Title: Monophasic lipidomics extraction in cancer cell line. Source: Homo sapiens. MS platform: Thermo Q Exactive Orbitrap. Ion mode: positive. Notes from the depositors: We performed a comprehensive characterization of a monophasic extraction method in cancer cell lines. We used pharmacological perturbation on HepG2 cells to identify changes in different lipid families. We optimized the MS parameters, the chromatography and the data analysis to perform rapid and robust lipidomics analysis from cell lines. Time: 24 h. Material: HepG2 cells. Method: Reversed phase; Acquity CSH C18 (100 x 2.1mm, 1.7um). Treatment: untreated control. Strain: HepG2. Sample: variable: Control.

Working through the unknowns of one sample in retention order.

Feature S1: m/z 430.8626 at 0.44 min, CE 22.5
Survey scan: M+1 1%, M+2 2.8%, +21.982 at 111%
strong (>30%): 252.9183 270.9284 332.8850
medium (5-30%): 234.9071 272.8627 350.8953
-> Reads as inorganic or metal-containing ion.

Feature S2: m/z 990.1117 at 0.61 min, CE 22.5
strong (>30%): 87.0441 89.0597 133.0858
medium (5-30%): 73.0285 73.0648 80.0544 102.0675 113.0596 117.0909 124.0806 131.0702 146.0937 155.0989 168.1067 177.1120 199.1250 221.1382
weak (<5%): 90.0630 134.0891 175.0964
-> Reads as multiply charged ion. This ion alone may not settle the call. The spectrum may be mixed.

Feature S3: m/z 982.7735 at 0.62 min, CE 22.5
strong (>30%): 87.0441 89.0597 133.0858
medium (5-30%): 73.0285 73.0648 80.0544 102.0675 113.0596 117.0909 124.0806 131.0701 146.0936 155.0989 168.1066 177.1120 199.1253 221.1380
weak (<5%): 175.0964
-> Low-mass fragments fit 89.0597 C4H9O2+, 87.0441 C4H7O2+, 73.0285 C3H5O2+. Formula: undetermined. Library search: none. The spectrum may be mixed.
